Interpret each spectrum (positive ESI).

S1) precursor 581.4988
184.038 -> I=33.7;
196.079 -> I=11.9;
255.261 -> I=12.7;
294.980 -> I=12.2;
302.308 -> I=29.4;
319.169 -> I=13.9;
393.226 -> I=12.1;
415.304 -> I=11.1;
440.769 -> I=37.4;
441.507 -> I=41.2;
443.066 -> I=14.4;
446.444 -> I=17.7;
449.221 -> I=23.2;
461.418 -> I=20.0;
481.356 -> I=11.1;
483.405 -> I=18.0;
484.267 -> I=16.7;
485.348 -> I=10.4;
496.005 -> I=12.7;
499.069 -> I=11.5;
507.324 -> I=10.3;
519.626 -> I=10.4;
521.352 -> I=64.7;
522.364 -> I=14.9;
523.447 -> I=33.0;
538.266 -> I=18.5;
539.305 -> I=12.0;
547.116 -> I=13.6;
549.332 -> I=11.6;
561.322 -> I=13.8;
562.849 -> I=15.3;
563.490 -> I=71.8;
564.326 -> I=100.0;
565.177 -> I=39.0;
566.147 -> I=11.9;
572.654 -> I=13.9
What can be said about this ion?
Best ion formula, uncertain: C36H66N2NaO2+. This ion alone may not settle the call. Elutes at 21.3 min.

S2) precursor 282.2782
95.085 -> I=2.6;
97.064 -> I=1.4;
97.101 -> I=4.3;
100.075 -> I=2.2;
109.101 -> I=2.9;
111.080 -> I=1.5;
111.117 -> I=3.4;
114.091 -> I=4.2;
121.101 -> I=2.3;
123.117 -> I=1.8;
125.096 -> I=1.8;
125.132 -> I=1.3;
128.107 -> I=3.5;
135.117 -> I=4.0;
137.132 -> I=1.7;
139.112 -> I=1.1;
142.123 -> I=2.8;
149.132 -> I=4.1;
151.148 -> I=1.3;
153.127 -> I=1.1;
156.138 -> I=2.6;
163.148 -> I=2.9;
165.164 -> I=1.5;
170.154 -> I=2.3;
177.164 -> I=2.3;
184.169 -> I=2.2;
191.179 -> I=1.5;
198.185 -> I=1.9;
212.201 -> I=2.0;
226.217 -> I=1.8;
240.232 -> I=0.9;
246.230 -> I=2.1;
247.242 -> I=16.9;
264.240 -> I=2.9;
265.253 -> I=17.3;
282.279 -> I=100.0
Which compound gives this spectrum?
Tentatively the lipid FA 18:1 amide (C18H35NO, [M+H]+). Elutes at 21.0 min.
Peak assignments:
  282.279 = precursor
  265.253 = C18H33O+ loss of NH3
  247.242 = C18H31+ loss of H2O + NH3
  240.232 = C15H30NO+ loss of C3H6
  226.217 = C14H28NO+ loss of C4H8
  212.201 = C13H26NO+ loss of C5H10
  198.185 = C12H24NO+ loss of C6H12
  184.169 = C11H22NO+ loss of C7H14
  170.154 = C10H20NO+ loss of C8H16
  165.164 = C12H21+ loss of C6H15NO
  156.138 = C9H18NO+ loss of C9H18
  153.127 = C10H17O+ loss of C8H19N
  151.148 = C11H19+ loss of C7H17NO
  149.132 = C11H17+ loss of C7H19NO
  142.123 = C8H16NO+ loss of C10H20
  139.112 = C9H15O+ loss of C9H21N
  137.132 = C10H17+ loss of C8H19NO
  135.117 = C10H15+ loss of C8H21NO
  128.107 = C7H14NO+ loss of C11H22
  125.132 = C9H17+ loss of C9H19NO
  125.096 = C8H13O+ loss of C10H23N
  123.117 = C9H15+ loss of C9H21NO
  121.101 = C9H13+ loss of C9H23NO
  114.091 = C6H12NO+ loss of C12H24
  111.117 = C8H15+ loss of C10H21NO
  111.080 = C7H11O+ loss of C11H25N
  109.101 = C8H13+ loss of C10H23NO
  100.075 = C5H10NO+ loss of C13H26
  97.101 = C7H13+ loss of C11H23NO
  97.064 = C6H9O+ loss of C12H27N
  95.085 = C7H11+ loss of C11H25NO

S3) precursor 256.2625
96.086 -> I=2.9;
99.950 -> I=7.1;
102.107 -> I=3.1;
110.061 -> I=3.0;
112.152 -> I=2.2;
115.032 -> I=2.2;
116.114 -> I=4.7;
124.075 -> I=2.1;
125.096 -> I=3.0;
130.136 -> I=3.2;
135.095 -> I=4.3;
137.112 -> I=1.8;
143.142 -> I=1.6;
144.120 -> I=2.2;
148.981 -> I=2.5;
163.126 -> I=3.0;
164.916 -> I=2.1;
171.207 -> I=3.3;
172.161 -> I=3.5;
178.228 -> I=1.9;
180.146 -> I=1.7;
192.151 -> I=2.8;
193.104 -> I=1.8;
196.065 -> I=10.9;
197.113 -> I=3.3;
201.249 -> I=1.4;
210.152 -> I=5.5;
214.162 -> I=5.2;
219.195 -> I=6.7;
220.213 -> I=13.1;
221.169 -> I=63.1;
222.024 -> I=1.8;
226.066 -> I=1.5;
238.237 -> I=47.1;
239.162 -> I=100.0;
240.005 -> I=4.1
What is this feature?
Best ion formula, uncertain: C16H34NO+. A better scan would help confirm this. Some main peaks are unassigned, so the spectrum may be mixed. Elutes at 21.6 min.

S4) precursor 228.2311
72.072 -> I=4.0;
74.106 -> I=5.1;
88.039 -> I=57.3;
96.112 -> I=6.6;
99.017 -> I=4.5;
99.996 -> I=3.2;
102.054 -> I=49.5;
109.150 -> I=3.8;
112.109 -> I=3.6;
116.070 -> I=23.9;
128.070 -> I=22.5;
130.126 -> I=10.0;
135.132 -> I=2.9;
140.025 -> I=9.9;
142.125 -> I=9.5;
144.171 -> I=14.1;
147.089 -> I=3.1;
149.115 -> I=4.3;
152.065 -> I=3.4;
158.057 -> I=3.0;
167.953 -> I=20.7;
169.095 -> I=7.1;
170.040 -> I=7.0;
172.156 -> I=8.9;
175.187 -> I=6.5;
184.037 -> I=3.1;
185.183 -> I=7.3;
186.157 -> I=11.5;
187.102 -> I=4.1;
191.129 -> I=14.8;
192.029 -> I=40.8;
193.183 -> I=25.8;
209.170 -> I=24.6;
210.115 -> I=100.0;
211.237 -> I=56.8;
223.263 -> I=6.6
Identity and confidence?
Best ion formula, uncertain: C14H30NO+. A better scan would help confirm this. Some main peaks are unassigned, so the spectrum may be mixed. Elutes at 21.3 min.

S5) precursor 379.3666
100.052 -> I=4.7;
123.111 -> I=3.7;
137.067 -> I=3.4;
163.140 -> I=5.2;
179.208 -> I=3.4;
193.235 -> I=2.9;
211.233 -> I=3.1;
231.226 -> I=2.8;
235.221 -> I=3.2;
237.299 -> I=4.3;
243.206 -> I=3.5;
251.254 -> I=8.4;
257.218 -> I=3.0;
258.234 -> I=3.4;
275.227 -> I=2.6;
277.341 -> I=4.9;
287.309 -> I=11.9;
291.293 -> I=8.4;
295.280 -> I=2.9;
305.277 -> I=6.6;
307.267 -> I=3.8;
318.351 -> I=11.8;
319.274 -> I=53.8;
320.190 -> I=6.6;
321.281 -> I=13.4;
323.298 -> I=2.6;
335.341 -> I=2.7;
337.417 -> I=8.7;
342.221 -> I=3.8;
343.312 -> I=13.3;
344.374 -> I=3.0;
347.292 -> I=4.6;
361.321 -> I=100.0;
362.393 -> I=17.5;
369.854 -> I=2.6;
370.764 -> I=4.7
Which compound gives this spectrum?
Best ion formula, uncertain: C24H47N2O+. A better scan would help confirm this. Some main peaks are unassigned, so the spectrum may be mixed. Elutes at 21.5 min.

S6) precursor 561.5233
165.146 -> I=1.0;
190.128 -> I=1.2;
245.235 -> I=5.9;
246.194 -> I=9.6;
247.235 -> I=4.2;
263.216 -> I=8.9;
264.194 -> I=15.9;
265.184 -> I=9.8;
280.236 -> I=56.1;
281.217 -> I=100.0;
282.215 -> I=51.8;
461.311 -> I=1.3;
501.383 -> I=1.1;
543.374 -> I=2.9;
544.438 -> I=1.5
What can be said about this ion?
Best ion formula, uncertain: C36H67N2O2+. What was isolated is the M+2 isotope of that ion. Elutes at 21.3 min.

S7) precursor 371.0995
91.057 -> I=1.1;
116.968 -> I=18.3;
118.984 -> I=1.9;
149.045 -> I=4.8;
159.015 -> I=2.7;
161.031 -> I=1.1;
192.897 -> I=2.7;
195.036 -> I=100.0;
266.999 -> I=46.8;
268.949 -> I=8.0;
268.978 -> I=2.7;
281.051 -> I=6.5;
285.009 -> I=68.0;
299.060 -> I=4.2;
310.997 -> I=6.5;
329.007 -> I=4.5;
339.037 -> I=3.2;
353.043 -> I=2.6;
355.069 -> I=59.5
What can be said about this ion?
Likely siloxane background ion. Elutes at 21.9 min.

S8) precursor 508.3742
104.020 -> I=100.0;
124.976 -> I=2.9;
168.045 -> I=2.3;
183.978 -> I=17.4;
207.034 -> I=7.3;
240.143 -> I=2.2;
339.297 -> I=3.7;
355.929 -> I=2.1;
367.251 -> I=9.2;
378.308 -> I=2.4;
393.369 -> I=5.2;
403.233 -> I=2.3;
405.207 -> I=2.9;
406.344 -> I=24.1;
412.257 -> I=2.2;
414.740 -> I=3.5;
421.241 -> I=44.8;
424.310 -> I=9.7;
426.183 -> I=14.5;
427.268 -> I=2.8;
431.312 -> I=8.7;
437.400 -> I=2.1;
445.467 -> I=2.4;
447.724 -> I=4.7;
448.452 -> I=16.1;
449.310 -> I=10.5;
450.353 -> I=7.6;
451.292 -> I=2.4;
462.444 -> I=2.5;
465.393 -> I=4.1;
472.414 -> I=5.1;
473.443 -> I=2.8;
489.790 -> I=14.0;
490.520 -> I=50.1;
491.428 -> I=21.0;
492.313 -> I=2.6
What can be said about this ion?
Best ion formula, uncertain: C26H55NO6P+. Some main peaks are unassigned, so the spectrum may be mixed. Elutes at 21.8 min.

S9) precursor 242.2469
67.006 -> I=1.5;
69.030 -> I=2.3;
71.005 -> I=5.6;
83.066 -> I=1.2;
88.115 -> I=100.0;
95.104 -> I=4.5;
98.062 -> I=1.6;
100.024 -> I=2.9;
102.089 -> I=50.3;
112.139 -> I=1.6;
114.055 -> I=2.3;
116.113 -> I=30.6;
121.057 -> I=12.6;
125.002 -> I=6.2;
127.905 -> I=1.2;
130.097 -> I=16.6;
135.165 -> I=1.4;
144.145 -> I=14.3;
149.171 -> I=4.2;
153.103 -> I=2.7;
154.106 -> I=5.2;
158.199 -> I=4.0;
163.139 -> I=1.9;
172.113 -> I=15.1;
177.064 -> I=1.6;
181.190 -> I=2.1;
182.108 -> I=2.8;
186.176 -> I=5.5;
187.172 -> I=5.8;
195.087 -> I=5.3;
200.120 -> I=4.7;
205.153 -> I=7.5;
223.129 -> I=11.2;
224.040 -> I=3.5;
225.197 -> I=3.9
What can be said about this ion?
No confident formula. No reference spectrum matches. Elutes at 21.0 min.

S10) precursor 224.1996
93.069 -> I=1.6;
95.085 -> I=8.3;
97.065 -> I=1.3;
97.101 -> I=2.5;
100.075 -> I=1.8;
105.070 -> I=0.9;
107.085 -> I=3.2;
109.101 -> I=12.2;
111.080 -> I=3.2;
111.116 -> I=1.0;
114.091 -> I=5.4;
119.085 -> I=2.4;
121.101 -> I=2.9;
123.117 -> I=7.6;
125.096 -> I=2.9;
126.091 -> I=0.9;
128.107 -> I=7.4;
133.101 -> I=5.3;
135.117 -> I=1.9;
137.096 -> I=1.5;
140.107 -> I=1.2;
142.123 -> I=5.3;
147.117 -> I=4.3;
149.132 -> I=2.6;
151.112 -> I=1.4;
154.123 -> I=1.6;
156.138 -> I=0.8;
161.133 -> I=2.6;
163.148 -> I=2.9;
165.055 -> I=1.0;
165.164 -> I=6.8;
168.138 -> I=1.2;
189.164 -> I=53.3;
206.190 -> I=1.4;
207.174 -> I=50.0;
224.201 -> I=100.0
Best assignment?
Tentatively the lipid FA 14:2 amide (C14H25NO, [M+H]+). Elutes at 21.4 min.
Peak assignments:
  224.201 = precursor
  207.174 = C14H23O+ loss of NH3
  189.164 = C14H21+ loss of H2O + NH3
  165.164 = C12H21+ loss of C2H5NO
  163.148 = C12H19+ loss of C2H7NO
  161.133 = C12H17+ loss of C2H9NO
  149.132 = C11H17+ loss of C3H9NO
  147.117 = C11H15+ loss of C3H11NO
  142.123 = C8H16NO+ loss of C6H10
  128.107 = C7H14NO+ loss of C7H12
  125.096 = C8H13O+ loss of C6H13N
  123.117 = C9H15+ loss of C5H11NO
  121.101 = C9H13+ loss of C5H13NO
  119.085 = C9H11+ loss of C5H15NO
  114.091 = C6H12NO+ loss of C8H14
  111.080 = C7H11O+ loss of C7H15N
  109.101 = C8H13+ loss of C6H13NO
  107.085 = C8H11+ loss of C6H15NO
  97.101 = C7H13+ loss of C7H13NO
  95.085 = C7H11+ loss of C7H15NO

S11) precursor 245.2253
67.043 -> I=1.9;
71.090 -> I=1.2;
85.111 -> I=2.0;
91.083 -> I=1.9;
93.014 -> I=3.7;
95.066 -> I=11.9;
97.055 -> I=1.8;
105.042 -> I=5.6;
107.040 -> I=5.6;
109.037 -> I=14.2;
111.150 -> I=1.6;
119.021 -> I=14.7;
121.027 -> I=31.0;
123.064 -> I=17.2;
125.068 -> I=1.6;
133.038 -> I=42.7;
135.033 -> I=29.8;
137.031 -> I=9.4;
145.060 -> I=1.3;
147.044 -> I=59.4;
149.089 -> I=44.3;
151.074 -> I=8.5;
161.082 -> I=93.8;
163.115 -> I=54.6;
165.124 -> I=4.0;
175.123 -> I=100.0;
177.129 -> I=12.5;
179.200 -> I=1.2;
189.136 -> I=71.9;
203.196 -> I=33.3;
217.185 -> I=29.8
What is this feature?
Best ion formula, uncertain: C18H29+. This ion alone may not settle the call. Some main peaks are unassigned, so the spectrum may be mixed. Elutes at 21.3 min.

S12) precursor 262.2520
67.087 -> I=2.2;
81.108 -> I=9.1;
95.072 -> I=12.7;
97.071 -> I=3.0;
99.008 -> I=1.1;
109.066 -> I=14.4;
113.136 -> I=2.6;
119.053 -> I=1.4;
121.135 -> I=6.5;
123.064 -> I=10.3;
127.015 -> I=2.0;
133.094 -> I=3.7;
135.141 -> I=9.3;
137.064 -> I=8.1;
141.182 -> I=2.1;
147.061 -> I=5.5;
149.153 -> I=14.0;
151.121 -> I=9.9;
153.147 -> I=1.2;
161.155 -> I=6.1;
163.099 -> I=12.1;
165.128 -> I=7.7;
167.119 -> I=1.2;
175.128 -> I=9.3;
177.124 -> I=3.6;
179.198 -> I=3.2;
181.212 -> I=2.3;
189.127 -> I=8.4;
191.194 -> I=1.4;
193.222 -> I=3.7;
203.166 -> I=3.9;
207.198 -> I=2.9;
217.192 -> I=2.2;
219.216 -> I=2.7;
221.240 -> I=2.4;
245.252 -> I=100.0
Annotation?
Ion formula C18H32N+; adduct and structure open. A better scan would help confirm this. Some main peaks are unassigned, so the spectrum may be mixed. Elutes at 21.3 min.

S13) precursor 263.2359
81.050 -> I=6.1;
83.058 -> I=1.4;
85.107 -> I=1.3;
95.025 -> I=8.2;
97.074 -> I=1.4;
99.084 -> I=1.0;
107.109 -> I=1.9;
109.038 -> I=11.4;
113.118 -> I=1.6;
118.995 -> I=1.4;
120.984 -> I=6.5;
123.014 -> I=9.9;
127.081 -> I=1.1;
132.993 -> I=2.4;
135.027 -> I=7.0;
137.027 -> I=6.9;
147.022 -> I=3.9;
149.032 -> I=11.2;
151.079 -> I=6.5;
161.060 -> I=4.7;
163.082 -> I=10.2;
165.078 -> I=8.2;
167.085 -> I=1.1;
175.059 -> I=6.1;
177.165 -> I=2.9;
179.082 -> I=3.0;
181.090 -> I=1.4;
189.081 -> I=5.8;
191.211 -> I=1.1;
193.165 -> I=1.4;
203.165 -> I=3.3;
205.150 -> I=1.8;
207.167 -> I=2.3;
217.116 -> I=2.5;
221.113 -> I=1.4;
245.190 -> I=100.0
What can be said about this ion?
Ion formula C18H31O+; adduct and structure open. A better scan would help confirm this. Some main peaks are unassigned, so the spectrum may be mixed. Elutes at 21.0 min.

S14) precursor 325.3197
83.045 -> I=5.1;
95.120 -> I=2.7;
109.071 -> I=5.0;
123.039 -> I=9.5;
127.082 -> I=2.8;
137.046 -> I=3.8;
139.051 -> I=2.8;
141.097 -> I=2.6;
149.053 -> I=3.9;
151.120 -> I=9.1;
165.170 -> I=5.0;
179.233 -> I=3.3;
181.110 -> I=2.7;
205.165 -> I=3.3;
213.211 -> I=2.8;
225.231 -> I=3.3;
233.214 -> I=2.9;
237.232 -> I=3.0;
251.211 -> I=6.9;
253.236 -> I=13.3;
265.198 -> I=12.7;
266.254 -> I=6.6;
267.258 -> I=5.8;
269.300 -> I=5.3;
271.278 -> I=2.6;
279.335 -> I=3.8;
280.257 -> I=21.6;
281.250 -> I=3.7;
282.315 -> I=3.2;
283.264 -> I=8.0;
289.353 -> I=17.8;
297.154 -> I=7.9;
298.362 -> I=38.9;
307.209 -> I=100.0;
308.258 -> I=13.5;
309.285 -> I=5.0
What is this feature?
Best ion formula, uncertain: C20H41N2O+. A better scan would help confirm this. Some main peaks are unassigned, so the spectrum may be mixed. Elutes at 21.4 min.

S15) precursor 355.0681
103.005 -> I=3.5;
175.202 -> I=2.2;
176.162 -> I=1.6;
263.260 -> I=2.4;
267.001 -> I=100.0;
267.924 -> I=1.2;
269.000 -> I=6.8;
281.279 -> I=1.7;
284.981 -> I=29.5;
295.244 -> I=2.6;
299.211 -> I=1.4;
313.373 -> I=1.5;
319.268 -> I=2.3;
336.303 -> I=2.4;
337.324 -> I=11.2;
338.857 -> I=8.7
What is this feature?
Likely siloxane background ion. A better scan would help confirm this. Elutes at 21.7 min.

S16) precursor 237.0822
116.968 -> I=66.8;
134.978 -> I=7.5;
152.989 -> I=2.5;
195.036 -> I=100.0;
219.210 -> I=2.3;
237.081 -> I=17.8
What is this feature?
Probably not a sample metabolite as such: calcium adduct ion, CaC8H21O3S+. Elutes at 21.9 min.

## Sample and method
Organism: Homo sapiens
Instrument: LTQ Orbitrap Velos
Treatment: icMERS-CoV infection
Time: 7 hours
Method: lipidomics, positive mode
Material: Calu-3 2B4 cells
Dataset: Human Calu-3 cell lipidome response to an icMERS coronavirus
